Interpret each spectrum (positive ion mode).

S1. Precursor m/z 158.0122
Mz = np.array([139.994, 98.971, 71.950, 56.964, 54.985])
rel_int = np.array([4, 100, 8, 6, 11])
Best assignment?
Likely inorganic or metal-containing ion. Estimated probability 0.80. Elutes at 0.2 min.

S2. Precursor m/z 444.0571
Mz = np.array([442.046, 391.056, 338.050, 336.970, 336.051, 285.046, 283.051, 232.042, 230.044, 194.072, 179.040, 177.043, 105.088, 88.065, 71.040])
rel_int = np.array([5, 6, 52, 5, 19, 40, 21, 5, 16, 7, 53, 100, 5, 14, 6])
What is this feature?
Ranked ion formulas (unconfirmed): C17H18NO11S+ (80% of fragment height). Elutes at 0.4 min.

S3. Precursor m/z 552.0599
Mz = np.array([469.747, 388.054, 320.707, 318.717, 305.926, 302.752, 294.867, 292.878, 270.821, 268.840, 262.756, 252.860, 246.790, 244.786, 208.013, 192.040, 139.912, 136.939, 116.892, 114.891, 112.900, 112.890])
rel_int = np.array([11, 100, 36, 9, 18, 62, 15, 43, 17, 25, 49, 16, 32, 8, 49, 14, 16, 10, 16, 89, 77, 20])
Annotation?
Likely inorganic or metal-containing ion. Estimated probability 0.65. Elutes at 0.4 min.

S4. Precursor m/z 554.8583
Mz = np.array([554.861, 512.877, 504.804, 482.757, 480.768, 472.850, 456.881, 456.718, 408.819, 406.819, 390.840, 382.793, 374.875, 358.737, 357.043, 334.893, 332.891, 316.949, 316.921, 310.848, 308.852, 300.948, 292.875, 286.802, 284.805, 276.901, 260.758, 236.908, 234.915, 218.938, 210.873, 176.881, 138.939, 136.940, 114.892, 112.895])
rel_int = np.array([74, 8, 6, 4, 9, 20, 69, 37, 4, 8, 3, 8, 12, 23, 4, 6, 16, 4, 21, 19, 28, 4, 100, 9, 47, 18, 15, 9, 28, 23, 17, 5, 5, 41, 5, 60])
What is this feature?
Likely inorganic or metal-containing ion. Estimated probability 0.80. Elutes at 0.4 min.

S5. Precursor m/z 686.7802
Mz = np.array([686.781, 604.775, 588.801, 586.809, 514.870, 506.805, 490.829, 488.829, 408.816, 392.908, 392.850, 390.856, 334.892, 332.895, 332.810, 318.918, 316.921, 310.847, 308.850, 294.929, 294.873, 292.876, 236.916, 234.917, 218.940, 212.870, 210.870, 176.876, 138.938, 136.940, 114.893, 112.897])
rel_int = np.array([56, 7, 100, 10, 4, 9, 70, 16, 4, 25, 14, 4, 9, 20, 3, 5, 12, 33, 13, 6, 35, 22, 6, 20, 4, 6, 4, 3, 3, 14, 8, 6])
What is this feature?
Likely inorganic or metal-containing ion. Estimated probability 0.80. Elutes at 0.4 min.

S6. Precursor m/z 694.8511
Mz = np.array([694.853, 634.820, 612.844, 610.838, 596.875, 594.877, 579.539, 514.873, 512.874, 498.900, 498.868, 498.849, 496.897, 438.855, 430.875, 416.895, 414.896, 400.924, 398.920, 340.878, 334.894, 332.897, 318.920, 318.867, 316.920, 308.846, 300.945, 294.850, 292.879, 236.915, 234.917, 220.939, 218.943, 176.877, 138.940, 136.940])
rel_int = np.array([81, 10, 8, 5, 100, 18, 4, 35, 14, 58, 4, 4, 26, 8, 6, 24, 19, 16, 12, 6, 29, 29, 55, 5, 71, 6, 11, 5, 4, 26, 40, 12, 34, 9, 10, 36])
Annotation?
Likely inorganic or metal-containing ion. Estimated probability 0.80. Elutes at 0.4 min.

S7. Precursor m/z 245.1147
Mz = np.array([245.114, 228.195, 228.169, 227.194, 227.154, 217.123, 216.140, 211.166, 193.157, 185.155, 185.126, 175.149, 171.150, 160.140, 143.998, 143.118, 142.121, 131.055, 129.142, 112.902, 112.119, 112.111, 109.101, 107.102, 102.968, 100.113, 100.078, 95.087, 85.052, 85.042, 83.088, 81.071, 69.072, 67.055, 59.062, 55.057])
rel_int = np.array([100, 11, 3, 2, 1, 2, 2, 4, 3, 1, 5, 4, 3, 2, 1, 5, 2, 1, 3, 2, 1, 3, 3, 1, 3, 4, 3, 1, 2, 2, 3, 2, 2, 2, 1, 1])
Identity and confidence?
Low-mass fragments fit 143.118 C7H15N2O+, 112.111 C7H14N+, 109.101 C8H13+, 100.113 C6H14N+, 81.071 C6H9+. Elutes at 0.5 min.

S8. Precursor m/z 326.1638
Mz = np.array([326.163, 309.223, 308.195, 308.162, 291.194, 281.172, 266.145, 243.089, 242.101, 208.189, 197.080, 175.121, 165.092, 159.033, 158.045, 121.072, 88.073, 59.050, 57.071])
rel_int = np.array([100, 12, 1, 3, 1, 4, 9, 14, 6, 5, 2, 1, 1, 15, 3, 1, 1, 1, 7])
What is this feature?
Low-mass fragments fit 59.050 C3H7O+, 57.071 C4H9+. Elutes at 0.6 min.

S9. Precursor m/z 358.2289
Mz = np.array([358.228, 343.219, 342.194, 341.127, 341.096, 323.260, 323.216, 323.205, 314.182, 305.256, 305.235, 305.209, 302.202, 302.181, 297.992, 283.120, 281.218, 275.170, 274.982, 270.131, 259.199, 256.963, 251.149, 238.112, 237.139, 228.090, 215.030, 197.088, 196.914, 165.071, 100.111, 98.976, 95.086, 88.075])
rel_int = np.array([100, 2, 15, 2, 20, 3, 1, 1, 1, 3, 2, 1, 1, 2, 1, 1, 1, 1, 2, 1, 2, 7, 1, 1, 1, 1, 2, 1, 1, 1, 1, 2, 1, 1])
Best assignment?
Tentative composition C24H28N3+. Elutes at 0.6 min.

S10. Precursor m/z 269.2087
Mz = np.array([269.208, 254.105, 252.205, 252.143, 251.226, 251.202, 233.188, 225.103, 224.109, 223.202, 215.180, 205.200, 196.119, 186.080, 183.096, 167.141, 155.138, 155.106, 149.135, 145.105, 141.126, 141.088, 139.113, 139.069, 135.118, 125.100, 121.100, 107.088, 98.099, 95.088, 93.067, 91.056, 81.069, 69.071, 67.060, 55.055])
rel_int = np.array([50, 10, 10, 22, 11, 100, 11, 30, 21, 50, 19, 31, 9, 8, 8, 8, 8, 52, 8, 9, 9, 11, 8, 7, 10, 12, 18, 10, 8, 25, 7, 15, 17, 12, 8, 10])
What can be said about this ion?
Losses from the precursor: 2 H2O to 233.188, CH2O2 to 223.202. Low-mass fragments fit 55.055 C4H7+. Elutes at 0.6 min.

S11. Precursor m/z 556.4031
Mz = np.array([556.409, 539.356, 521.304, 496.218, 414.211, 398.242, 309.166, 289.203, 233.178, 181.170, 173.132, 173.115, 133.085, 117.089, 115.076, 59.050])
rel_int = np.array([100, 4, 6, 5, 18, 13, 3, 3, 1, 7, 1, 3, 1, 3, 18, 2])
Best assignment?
Low-mass fragments fit 173.132 C13H17+, 59.050 C3H7O+. Elutes at 0.6 min.

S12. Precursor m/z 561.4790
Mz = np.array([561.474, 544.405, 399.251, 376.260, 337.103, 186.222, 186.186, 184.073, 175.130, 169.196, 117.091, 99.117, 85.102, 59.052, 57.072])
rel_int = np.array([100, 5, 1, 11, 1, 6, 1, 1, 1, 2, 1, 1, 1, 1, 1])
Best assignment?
Low-mass fragments fit 169.196 C12H25+, 117.091 C6H13O2+, 99.117 C7H15+. Elutes at 0.7 min.

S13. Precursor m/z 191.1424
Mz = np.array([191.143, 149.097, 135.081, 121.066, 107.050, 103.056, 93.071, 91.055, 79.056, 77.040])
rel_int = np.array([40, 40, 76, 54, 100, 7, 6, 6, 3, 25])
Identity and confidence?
Composition C13H19O+; not identified further. Estimated probability 1.00. Elutes at 0.7 min.
Fragment ions: 91.055 C7H7+; 121.066 C8H9O+ loss of C5H10; 135.081 C9H11O+ loss of C4H8; 149.097 C10H13O+ loss of C3H6; 191.143 precursor

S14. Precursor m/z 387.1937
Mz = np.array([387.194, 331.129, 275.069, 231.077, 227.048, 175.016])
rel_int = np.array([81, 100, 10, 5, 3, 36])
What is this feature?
Ranked ion formulas (unconfirmed): C19H32O6P+ (83% of fragment height); C24H28NaO3+ (82% of fragment height). Elutes at 0.8 min.

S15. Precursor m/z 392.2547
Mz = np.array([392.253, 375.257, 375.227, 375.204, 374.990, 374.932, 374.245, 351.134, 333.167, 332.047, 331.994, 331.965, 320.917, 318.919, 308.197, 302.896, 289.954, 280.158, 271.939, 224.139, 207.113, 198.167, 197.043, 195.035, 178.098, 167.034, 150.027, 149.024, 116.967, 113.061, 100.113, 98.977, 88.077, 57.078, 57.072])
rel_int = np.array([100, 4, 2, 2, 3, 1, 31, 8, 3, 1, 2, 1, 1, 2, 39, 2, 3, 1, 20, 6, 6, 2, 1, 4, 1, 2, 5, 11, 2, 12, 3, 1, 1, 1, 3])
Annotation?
Likely formula C21H33N3O4 ([M+H]+, ion C21H34N3O4+). Estimated probability 0.75. Elutes at 0.8 min.
Fragment ions: 149.024 C8H5O3+; 167.034 C8H7O4+; 207.113 C11H15N2O2+; 224.139 C11H18N3O2+; 308.197 C16H26N3O3+ loss of C5H8O; 374.245 C21H32N3O3+ loss of H2O; 375.227 C21H31N2O4+ loss of NH3; 392.253 precursor
Candidates for C21H33N3O4 [M+H]+, with the chance of each: 0.20 CC(C)(C)C(=O)Nc1cc(NC(=O)C(C)(C)C)c(O)c(NC(=O)C(C)(C)C)c1 (in silico); 0.80 none of these

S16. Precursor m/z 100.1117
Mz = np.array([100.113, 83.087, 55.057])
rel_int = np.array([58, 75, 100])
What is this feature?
Tentative composition C6H14N+. The call may need more than this one scan. Elutes at 1.0 min.

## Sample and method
Source: Homo sapiens
Sample: material: cultured liver cells; strain: HepG2; method: positive mode QTOF
Study: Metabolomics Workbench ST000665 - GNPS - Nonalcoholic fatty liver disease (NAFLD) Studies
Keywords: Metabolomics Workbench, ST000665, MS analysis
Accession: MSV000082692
